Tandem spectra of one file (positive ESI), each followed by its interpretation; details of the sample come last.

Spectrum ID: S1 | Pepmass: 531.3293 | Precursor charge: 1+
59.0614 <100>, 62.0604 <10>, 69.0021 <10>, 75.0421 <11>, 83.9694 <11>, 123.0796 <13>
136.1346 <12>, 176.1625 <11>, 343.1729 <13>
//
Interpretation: Low-mass fragments fit 62.0604 C2H8NO+, 59.0614 C2H7N2+. RT 128 s. CE 30.

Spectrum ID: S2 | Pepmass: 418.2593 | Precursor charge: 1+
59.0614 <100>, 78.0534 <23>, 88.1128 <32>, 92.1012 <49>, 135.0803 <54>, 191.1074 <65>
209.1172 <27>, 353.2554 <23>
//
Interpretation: Composition C24H36NO5+; not identified further. Another ion of the same compound would help confirm this. The spectrum may be mixed. RT 136 s. CE 30.

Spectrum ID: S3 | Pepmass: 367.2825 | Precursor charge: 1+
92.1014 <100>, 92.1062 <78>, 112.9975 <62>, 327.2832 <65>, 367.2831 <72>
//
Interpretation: Composition C20H40NaO4+; not identified further. Another ion of the same compound would help confirm this. Much of the strong signal is not assigned to this ion. RT 126 s. CE 30.

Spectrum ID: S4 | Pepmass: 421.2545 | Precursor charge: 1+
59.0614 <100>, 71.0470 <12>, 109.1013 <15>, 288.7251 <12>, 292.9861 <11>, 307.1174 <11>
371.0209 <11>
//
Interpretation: Low-mass fragments fit 109.1013 C8H13+, 59.0614 C2H7N2+. Formula candidates: C19H37N2O8+, score 0.11. The spectrum may be mixed. RT 134 s. CE 30.

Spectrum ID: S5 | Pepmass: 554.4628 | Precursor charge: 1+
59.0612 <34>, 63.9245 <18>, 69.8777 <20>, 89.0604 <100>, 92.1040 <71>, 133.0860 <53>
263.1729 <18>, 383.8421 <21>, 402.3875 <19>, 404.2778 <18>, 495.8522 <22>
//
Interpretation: Ion formula probably C29H64NO8+. Much of the strong signal is not assigned to this ion. RT 116 s. CE 30.

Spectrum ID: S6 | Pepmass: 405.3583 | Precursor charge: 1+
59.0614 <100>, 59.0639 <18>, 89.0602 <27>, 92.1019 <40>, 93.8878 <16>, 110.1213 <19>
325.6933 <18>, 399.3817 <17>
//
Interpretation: Low-mass fragments fit 89.0602 C4H9O2+, 59.0614 C2H7N2+. Possible markers: 89.0602 (polyethylene glycol unit). The spectrum may be mixed. RT 122 s. CE 30.

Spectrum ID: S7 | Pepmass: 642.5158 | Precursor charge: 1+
57.0707 <42> "C4H9+", 59.0613 <99>, 76.1070 <34>, 89.0604 <100> "C4H9O2+", 92.1049 <75>, 133.0864 <78> "C6H13O3+"
//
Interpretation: Ion formula probably C33H72NO10+. Estimated probability 0.63. RT 113 s. CE 30.
Structure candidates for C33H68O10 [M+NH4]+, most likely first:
- CCCCCCCCCCCCCCCOCCOCCOCCOCCOCCOCCOCCOCCOCCO: 0.13
- CCCCCCCCOCCOCCOCCOCCOCCOCCOCCOCCOCCOCCCCCCC: 0.04
- CCCCCCCCCCCCCCCCOCC(CO)(COCCOCCOCCO)COCCOCCOCCO: 0.04
- other: 0.79

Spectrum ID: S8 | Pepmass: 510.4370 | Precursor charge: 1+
59.0231 <11>, 59.0612 <21>, 71.0864 <20> "C5H11+", 72.0381 <13>, 85.1019 <16> "C6H13+", 85.9620 <10>
88.1127 <12>, 89.0605 <100>, 133.0864 <43>, 163.0859 <12>, 195.1803 <13>, 341.1752 <14>
394.2637 <15>
//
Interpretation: Ion formula probably C27H60NO7+. This spectrum alone may not be enough to confirm it. Estimated probability 0.83. RT 118 s. CE 30.
Structure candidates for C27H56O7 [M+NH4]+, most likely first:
- CCCCCCCCCCCCCCCOCCOCCOCCOCCOCCOCCO: 0.37
- other: 0.63

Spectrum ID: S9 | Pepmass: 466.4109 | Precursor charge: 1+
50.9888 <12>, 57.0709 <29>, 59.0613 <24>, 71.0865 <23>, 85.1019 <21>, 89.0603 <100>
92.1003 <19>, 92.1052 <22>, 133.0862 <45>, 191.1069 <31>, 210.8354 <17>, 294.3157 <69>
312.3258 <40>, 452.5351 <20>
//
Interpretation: Ion formula probably C25H56NO6+. This spectrum alone may not be enough to confirm it. The spectrum may be mixed. RT 120 s. CE 30.

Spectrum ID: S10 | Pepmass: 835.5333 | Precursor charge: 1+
59.0614 <26>, 67.0551 <33> "C5H7+", 69.0708 <57> "C5H9+", 81.0707 <35> "C6H9+", 83.0864 <41> "C6H11+", 92.1036 <75>
95.0863 <49> "C7H11+", 96.1227 <20>, 97.1019 <22> "C7H13+", 109.1016 <32> "C8H13+", 121.1018 <18> "C9H13+", 213.8668 <18>
575.5064 <100> "C37H67O4+", 650.5195 <35>
//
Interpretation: Ion formula probably C43H80O13P+. Estimated probability 0.51. RT 146 s. CE 30.

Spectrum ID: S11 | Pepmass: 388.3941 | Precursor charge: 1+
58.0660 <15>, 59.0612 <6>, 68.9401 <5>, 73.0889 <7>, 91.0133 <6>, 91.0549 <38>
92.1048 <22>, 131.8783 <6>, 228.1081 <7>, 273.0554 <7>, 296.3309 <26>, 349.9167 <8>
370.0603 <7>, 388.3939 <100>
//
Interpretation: [M]+ of C27H50N: N-Benzyldimethylstearyl ammonium, CCCCCCCCCCCCCCCCCC[N+](C)(C)Cc1ccccc1, or an isomer much like it. RT 116 s. CE 30.

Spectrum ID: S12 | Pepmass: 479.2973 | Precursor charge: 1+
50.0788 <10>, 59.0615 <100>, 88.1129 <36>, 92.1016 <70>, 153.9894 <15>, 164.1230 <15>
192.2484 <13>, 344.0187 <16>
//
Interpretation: Low-mass fragments fit 88.1129 C5H14N+, 59.0615 C2H7N2+. The spectrum may be mixed. RT 135 s. CE 30.

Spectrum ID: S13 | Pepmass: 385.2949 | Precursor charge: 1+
51.9581 <22>, 55.0552 <34> "C4H7+", 57.0346 <28> "C3H5O+", 59.0612 <100>, 67.0553 <51> "C5H7+", 69.0342 <80> "C4H5O+"
71.0863 <32> "C5H11+", 73.9909 <22>, 79.0551 <36> "C6H7+", 81.0708 <47> "C6H9+", 83.0497 <42> "C5H7O+", 85.0292 <29> "C4H5O2+"
91.0550 <36> "C7H7+", 92.1007 <45>, 92.1066 <46>, 93.0708 <40> "C7H9+", 95.0860 <61> "C7H11+", 105.0704 <32> "C8H9+"
107.0866 <38> "C8H11+", 111.0445 <61> "C6H7O2+", 129.0549 <59> "C6H9O3+", 134.8577 <26>, 135.8730 <26>, 151.0240 <29>
//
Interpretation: Ion formula probably C22H41O5+. Estimated probability 0.52. The spectrum may be mixed. RT 143 s. CE 30.
Structure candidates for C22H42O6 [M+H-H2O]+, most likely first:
- Span 40, CCCCCCCCCCCCCCCC(=O)OCC(O)C1OCC(O)C1O: 0.33
- other: 0.67

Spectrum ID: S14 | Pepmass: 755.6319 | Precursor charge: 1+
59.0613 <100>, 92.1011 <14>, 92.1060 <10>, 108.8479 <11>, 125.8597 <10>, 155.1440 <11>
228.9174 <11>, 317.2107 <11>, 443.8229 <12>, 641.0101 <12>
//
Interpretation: Low-mass fragments fit 155.1440 C10H19O+, 59.0613 C2H7N2+. RT 131 s. CE 30.

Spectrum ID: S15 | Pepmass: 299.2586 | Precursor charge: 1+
55.9764 <39>, 69.0707 <66> "C5H9+", 71.0865 <100> "C5H11+", 81.0704 <51> "C6H9+", 92.1007 <92>, 95.0865 <68> "C7H11+"
144.9097 <61>, 253.8187 <60>
//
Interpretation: [M+H]+ of C18H34O3; best candidate, uncertain: FA 18:1+1O, CCCCCCCCC1OC1CCCCCCCC(=O)O. Estimated probability 0.53. RT 107 s. CE 30.
Structure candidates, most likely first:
- FA 18:1+1O, CCCCCCCCC1OC1CCCCCCCC(=O)O as [M+H]+: 0.53
- methyl 2-tetradecyloxirane-2-carboxylate, CCCCCCCCCCCCCCC1(C(=O)OC)CO1 as [M+H]+: 0.09
- 9,10-Dihydroxystearic acid, CCCCCCCCC(O)C(O)CCCCCCCC(=O)O as [M+H-H2O]+: 0.05
- other: 0.33

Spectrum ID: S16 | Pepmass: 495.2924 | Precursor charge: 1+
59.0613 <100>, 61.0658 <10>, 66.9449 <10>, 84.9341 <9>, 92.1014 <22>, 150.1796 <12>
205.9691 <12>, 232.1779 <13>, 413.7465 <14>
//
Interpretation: Low-mass fragments fit 61.0658 C3H9O+, 59.0613 C2H7N2+. The spectrum may be mixed. RT 127 s. CE 30.

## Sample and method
Sample origin: Homo sapiens
Acquired on: Thermo Q Exactive Orbitrap
This injection: extract: methanol; strain: A375; material: melanoma cells; method: positive ion mode, C18 reversed phase; chromatography: Reversed phase; Phenomenex Kinetex C18 (30 x 2.1mm,1.7 um)
Data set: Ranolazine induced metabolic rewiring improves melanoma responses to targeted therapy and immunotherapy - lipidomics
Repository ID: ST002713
